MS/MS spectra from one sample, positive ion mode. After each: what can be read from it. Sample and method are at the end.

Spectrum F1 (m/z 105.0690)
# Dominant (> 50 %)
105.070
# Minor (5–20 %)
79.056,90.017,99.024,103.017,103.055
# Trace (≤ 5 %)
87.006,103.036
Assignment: The ion is C8H9+. A better scan would help confirm this. RT 2.9 min.

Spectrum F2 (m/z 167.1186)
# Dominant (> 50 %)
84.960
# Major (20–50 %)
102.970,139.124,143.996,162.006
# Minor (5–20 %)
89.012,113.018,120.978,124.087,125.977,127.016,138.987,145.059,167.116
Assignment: Precursor loses CO to 139.124. Best ion formula, uncertain: C9H15N2O+. A better scan would help confirm this. Much of the strong signal is not assigned to this ion. RT 2.1 min.

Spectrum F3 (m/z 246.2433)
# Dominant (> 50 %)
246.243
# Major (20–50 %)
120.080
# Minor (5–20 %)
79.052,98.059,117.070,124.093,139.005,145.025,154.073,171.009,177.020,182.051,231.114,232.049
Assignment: Best ion formula, uncertain: C14H32NO2+. A better scan would help confirm this. RT 3.1 min.

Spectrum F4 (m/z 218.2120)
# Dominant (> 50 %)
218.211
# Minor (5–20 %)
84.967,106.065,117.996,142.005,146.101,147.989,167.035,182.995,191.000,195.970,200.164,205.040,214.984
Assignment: Best ion formula, uncertain: C12H28NO2+. A better scan would help confirm this. RT 2.7 min.

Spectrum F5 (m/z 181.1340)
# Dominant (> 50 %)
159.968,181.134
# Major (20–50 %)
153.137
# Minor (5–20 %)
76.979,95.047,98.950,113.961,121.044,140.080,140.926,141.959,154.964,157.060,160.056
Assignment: Precursor loses CO to 153.137. Best ion formula, uncertain: C10H17N2O+. This spectrum alone may not be enough to confirm it. Much of the strong signal is not assigned to this ion. RT 2.6 min.

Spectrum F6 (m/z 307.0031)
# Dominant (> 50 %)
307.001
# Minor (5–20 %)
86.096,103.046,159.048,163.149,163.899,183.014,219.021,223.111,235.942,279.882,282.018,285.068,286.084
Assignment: The ion is C10H9ClN4NaO2S+. This ion alone may not settle the call. RT 2.6 min.

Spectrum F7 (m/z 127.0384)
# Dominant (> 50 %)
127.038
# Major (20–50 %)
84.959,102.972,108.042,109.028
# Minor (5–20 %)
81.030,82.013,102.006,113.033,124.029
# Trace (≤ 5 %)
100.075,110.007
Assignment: Precursor loses H2O to 109.028. Best ion formula, uncertain: C6H7O3+. A better scan would help confirm this. RT 2.2 min.

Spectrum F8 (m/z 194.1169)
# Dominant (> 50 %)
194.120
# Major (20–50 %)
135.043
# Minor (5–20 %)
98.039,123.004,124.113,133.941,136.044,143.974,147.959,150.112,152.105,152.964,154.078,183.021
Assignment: Precursor loses C2H2O to 152.105, C3H9N to 135.043. No confident formula. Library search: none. RT 2.1 min.

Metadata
MS platform: maXis 4G
Run type: blank
Data set: AMG Bloom Attack
